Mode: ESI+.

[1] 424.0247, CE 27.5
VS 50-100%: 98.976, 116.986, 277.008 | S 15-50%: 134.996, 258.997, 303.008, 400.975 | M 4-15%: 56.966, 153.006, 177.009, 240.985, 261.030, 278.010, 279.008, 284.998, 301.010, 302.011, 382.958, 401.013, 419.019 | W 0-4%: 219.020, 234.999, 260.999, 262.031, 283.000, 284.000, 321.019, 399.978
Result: Reads as calcium adduct ion (CaC15H16N2O8S+). Estimated probability 0.50.

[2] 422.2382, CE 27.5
VS 50-100%: 109.101 [C8H13+], 135.117 [C10H15+], 161.132 [C12H17+], 243.159 [C13H23O4+] | S 15-50%: 93.070 [C7H9+], 95.086 [C7H11+], 105.070 [C8H9+], 107.086 [C8H11+], 119.086 [C9H11+], 121.101 [C9H13+], 137.096 [C9H13O+], 153.127 [C10H17O+], 179.143 [C12H19O+], 181.086 [C10H13O3+], 181.122 [C11H17O2+], 207.138 [C13H19O2+], 225.148 [C13H21O3+] | M 4-15%: 55.055 [C4H7+], 67.055 [C5H7+], 69.071 [C5H9+], 71.050 [C4H7O+], 79.055 [C6H7+], 81.070 [C6H9+], 85.029 [C4H5O2+], 85.065 [C5H9O+], 91.055 [C7H7+], 97.065 [C6H9O+], 109.065 [C7H9O+], 123.081 [C8H11O+], 123.117 [C9H15+], 133.101 [C10H13+], 147.117 [C11H15+], 155.106 [C9H15O2+], 165.090 [C10H13O2+], 183.102 [C10H15O3+], 189.127 [C13H17O+]
Result: C19H36NO9+; most likely C19H32O9 as [M+NH4]+. No structure assigned. Estimated probability 0.84.

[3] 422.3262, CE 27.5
VS 50-100%: 81.070 [C6H9+], 83.086 [C6H11+] | S 15-50%: 55.055 [C4H7+], 67.055 [C5H7+], 91.055 [C7H7+], 93.070 [C7H9+], 95.086 [C7H11+], 105.070 [C8H9+], 107.086 [C8H11+], 109.101 [C8H13+], 119.085 [C9H11+], 133.101 [C10H13+], 269.174 | M 4-15%: 53.039 [C4H5+], 69.071 [C5H9+], 71.050 [C4H7O+], 79.055 [C6H7+], 85.065 [C5H9O+], 95.050 [C6H7O+], 109.065 [C7H9O+], 121.101 [C9H13+], 131.085 [C10H11+], 135.081 [C9H11O+], 135.117 [C10H15+], 137.096 [C9H13O+], 145.101 [C11H13+], 147.117 [C11H15+], 159.117 [C12H15+], 161.133 [C12H17+], 163.148 [C12H19+], 175.112 [C12H15O+], 187.148 [C14H19+], 189.163 [C14H21+], 205.159 [C14H21O+], 219.174 [C15H23O+], 233.154 [C15H21O2+]
Result: C25H44NO4+; most likely C25H40O4 as [M+NH4]+. No structure assigned. Class: Prenol lipids. Estimated probability 0.78.

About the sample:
Source given for the study: Illicium henryi
Instrument: Q Exactive
Data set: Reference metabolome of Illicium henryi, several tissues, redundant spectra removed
